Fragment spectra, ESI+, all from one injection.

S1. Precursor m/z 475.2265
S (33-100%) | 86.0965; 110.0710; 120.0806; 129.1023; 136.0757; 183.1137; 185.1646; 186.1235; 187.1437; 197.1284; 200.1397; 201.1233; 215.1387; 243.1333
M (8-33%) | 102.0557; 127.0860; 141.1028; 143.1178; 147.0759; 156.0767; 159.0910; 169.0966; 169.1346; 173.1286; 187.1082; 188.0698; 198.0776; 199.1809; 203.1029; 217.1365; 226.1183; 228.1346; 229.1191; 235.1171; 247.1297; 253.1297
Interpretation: Small ions: 173.1286 C8H17N2O2+, 156.0767 C6H10N3O2+, 147.0759 C5H11N2O3+, 143.1178 C7H15N2O+, 141.1028 C7H13N2O+, 136.0757 C8H10NO+, 129.1023 C6H13N2O+, 120.0806 C8H10N+, 110.0710 C5H8N3+, 102.0557 C4H8NO2+, 86.0965 C5H12N+. Often a marker: 136.0757 (tyrosine immonium), 120.0806 (phenylalanine immonium), 110.0710 (histidine immonium); isomers are possible. Retention time: 3.7 min.

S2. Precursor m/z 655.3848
S (33-100%) | 247.1116
M (8-33%) | 86.0966 [C5H12N+]; 120.0812 [C8H10N+]; 136.0762 [C8H10NO+]; 159.0924 [C10H11N2+]; 169.1341 [C9H17N2O+]; 173.1297; 185.1651 [C10H21N2O+]; 187.1071 [C8H15N2O3+]; 197.1290 [C10H17N2O2+]; 199.1065; 199.1809 [C11H23N2O+]; 201.1232 [C9H17N2O3+]; 213.1608 [C11H21N2O2+]; 214.1195 [C9H16N3O3+]; 214.1576; 215.1389 [C10H19N2O3+]; 227.1042 [C11H11N6+]; 229.1185 [C10H17N2O4+]; 229.1551 [C11H21N2O3+]; 233.1642 [C14H21N2O+]; 243.1370 [C14H17N3O+•]; 244.1295 [C10H18N3O4+]; 248.1136; 261.1586 [C13H19N5O+•]; 310.2123 [C16H28N3O3+]; 327.2026 [C15H27N4O4+]; 356.2184 [C17H30N3O5+]; 358.1972 [C16H28N3O6+]; 443.2329 [C20H35N4O5S+]
W (0-8%) | 129.1037; 169.0985; 186.1230 [C8H16N3O2+]; 227.1753 [C12H23N2O2+]; 235.1065; 409.2808 [C21H37N4O4+]
Interpretation: Best ion formula, uncertain: C31H55N6O7S+. Retention time: 4.2 min.

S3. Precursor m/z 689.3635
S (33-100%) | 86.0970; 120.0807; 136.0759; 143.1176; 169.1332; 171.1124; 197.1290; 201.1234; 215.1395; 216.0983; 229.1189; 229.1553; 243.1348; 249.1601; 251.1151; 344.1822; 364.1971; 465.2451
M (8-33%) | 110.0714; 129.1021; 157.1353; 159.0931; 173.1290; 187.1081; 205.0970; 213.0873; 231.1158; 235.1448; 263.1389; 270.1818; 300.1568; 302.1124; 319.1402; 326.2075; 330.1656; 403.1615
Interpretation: Small ions: 173.1290 C8H17N2O2+, 136.0759 C8H10NO+, 129.1021 C6H13N2O+, 120.0807 C8H10N+, 110.0714 C5H8N3+, 86.0970 C5H12N+. Often a marker: 136.0759 (tyrosine immonium), 120.0807 (phenylalanine immonium), 110.0714 (histidine immonium); isomers are possible. Retention time: 4.1 min.

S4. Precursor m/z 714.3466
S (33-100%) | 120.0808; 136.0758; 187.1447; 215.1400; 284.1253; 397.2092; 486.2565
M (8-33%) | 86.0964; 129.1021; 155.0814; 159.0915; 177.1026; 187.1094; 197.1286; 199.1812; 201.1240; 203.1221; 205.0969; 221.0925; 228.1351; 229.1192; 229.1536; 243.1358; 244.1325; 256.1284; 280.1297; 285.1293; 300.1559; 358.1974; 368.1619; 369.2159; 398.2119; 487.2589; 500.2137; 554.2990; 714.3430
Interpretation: Small ions: 159.0915 C10H11N2+, 155.0814 C7H11N2O2+, 136.0758 C8H10NO+, 129.1021 C6H13N2O+, 120.0808 C8H10N+, 86.0964 C5H12N+. Often a marker: 159.0915 (tryptophan immonium), 136.0758 (tyrosine immonium), 120.0808 (phenylalanine immonium); isomers are possible. Retention time: 4.0 min.

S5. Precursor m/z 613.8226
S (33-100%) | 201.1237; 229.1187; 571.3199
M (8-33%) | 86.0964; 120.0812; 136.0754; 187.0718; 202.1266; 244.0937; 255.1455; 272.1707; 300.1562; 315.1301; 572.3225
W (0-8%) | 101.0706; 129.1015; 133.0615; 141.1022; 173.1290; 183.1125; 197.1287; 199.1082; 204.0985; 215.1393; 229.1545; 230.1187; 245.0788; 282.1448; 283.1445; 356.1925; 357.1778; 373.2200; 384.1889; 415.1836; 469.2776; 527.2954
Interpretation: Small ions: 173.1290 C8H17N2O2+, 141.1022 C7H13N2O+, 120.0812 C8H10N+, 101.0706 C4H9N2O+, 86.0964 C5H12N+. Retention time: 3.7 min.

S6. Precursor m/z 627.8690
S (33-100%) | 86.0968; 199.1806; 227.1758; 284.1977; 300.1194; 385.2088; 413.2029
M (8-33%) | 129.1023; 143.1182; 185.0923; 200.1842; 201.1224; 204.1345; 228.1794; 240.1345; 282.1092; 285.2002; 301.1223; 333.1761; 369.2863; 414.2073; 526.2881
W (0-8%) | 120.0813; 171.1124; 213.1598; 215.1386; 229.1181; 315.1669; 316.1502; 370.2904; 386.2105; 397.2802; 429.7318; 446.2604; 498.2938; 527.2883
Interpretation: Small ions: 143.1182 C7H15N2O+, 129.1023 C6H13N2O+, 120.0813 C8H10N+, 86.0968 C5H12N+. Often a marker: 86.0968 (leucine or isoleucine immonium); isomers are possible. Retention time: 4.2 min.

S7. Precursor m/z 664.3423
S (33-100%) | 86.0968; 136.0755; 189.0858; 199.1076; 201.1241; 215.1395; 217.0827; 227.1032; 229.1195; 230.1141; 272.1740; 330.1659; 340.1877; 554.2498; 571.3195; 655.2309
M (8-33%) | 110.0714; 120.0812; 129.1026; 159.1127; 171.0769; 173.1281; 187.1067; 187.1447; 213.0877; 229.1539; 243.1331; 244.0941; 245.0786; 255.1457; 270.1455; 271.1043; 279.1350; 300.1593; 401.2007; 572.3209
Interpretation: Small ions: 171.0769 C7H11N2O3+, 159.1127 C7H15N2O2+, 136.0755 C8H10NO+, 129.1026 C6H13N2O+, 120.0812 C8H10N+, 110.0714 C5H8N3+, 86.0968 C5H12N+. Often a marker: 136.0755 (tyrosine immonium), 120.0812 (phenylalanine immonium), 110.0714 (histidine immonium); isomers are possible. Retention time: 3.7 min.

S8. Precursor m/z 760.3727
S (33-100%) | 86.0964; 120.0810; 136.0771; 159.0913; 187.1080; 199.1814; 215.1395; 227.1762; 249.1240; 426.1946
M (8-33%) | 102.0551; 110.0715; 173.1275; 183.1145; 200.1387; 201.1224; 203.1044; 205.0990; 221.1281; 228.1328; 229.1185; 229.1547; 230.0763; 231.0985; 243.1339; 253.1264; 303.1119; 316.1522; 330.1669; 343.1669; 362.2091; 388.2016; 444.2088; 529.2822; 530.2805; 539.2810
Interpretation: Small ions: 159.0913 C10H11N2+, 120.0810 C8H10N+, 110.0715 C5H8N3+, 102.0551 C4H8NO2+, 86.0964 C5H12N+. Often a marker: 159.0913 (tryptophan immonium), 120.0810 (phenylalanine immonium), 86.0964 (leucine or isoleucine immonium); isomers are possible. Retention time: 4.3 min.

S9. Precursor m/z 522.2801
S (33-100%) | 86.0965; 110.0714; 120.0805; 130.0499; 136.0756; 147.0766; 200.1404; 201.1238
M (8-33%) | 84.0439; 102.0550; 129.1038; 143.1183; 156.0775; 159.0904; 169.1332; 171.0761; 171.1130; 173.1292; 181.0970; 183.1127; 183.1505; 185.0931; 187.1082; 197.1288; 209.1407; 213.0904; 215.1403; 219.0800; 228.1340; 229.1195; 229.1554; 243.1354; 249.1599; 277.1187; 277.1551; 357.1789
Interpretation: Small ions: 171.1130 C8H15N2O2+, 171.0761 C7H11N2O3+, 147.0766 C5H11N2O3+, 143.1183 C7H15N2O+, 136.0756 C8H10NO+, 130.0499 C5H8NO3+, 120.0805 C8H10N+, 110.0714 C5H8N3+, 102.0550 C4H8NO2+, 86.0965 C5H12N+, 84.0439 C4H6NO+. Often a marker: 136.0756 (tyrosine immonium), 120.0805 (phenylalanine immonium), 110.0714 (histidine immonium); isomers are possible. Retention time: 4.0 min.

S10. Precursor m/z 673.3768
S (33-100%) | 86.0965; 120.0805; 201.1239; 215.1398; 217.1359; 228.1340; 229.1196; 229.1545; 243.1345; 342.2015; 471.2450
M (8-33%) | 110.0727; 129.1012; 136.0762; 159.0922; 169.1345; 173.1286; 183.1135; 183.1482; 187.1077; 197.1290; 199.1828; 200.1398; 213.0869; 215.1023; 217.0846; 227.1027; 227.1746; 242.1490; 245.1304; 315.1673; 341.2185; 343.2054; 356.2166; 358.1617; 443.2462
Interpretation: Small ions: 173.1286 C8H17N2O2+, 159.0922 C10H11N2+, 136.0762 C8H10NO+, 120.0805 C8H10N+, 86.0965 C5H12N+. Often a marker: 159.0922 (tryptophan immonium), 136.0762 (tyrosine immonium), 120.0805 (phenylalanine immonium); isomers are possible. Retention time: 4.1 min.

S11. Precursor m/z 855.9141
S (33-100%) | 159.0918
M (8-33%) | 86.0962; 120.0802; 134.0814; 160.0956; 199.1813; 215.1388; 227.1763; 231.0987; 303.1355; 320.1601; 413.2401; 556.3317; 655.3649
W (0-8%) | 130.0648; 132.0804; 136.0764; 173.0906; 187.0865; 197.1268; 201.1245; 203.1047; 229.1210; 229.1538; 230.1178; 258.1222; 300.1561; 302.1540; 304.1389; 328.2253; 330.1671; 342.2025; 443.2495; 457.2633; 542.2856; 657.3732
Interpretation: Small ions: 159.0918 C10H11N2+, 136.0764 C8H10NO+, 134.0814 C5H12NO3+, 132.0804 C9H10N+, 130.0648 C9H8N+, 120.0802 C8H10N+, 86.0962 C5H12N+. Often a marker: 159.0918 (tryptophan immonium), 120.0802 (phenylalanine immonium); isomers are possible. Retention time: 4.4 min.

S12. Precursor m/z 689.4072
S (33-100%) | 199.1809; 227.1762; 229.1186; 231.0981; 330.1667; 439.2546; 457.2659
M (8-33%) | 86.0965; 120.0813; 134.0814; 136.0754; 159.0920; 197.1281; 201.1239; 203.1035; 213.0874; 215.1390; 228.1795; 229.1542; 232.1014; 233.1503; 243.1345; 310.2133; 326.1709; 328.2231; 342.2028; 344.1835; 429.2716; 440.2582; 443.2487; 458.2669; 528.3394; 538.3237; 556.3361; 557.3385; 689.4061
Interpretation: Small ions: 159.0920 C10H11N2+, 134.0814 C5H12NO3+, 120.0813 C8H10N+, 86.0965 C5H12N+. Often a marker: 159.0920 (tryptophan immonium), 86.0965 (leucine or isoleucine immonium); isomers are possible. Retention time: 3.9 min.

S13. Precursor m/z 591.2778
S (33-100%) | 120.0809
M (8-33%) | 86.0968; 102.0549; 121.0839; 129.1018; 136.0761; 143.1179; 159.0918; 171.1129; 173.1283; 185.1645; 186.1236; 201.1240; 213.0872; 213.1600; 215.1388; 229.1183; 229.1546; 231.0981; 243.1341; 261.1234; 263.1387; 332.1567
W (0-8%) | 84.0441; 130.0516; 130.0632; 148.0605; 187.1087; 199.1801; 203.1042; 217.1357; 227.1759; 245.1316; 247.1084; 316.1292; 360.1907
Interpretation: Small ions: 171.1129 C8H15N2O2+, 159.0918 C10H11N2+, 143.1179 C7H15N2O+, 136.0761 C8H10NO+, 120.0809 C8H10N+, 102.0549 C4H8NO2+, 86.0968 C5H12N+, 84.0441 C4H6NO+. Often a marker: 159.0918 (tryptophan immonium), 136.0761 (tyrosine immonium), 120.0809 (phenylalanine immonium); isomers are possible. Tentative formulas, best first: C26H43N2O13+ 0.21. Retention time: 4.1 min.

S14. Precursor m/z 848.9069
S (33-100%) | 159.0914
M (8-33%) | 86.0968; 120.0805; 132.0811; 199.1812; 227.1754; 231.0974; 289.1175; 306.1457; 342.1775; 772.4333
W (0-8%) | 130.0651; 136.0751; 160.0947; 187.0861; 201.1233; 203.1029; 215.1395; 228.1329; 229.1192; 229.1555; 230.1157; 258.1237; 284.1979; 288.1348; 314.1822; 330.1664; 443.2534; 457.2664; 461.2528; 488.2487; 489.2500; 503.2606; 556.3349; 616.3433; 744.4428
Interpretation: Small ions: 159.0914 C10H11N2+, 132.0811 C9H10N+, 130.0651 C9H8N+, 120.0805 C8H10N+, 86.0968 C5H12N+. Often a marker: 159.0914 (tryptophan immonium), 120.0805 (phenylalanine immonium); isomers are possible. Retention time: 4.3 min.

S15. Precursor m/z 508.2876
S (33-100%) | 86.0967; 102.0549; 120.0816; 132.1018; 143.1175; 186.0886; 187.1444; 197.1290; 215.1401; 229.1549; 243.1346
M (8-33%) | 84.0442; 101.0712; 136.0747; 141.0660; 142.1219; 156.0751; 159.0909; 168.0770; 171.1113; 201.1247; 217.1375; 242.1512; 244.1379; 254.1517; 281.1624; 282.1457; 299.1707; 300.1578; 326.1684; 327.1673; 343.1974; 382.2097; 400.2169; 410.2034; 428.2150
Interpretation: Small ions: 168.0770 C7H10N3O2+, 141.0660 C6H9N2O2+, 132.1018 C6H14NO2+, 102.0549 C4H8NO2+, 101.0712 C4H9N2O+, 86.0967 C5H12N+, 84.0442 C4H6NO+. Often a marker: 86.0967 (leucine or isoleucine immonium), 84.0442 (glutamate or glutamine fragment); isomers are possible. Tentative formulas, best first: C22H42N3O10+ 0.24. Retention time: 4.4 min.

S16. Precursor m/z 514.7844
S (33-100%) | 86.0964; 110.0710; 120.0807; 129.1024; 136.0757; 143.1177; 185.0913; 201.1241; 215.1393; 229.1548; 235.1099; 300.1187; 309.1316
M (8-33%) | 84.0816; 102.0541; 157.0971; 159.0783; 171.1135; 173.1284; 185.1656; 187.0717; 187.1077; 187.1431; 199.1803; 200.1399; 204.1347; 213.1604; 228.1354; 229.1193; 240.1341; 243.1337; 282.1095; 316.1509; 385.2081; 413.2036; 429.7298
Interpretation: Small ions: 173.1284 C8H17N2O2+, 157.0971 C7H13N2O2+, 136.0757 C8H10NO+, 129.1024 C6H13N2O+, 120.0807 C8H10N+, 110.0710 C5H8N3+, 86.0964 C5H12N+. Often a marker: 136.0757 (tyrosine immonium), 120.0807 (phenylalanine immonium), 110.0710 (histidine immonium); isomers are possible. Retention time: 3.8 min.

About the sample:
Organism or sample type: Kyphosus
MS platform: maXis
Material: gut digesta
Extract: 50% MeOH/H2O
Gut section: midgut 3
Method: polar C18, ESI positive, DDA, maXis HD
Project: Fishgut Samples from Kona June 2019
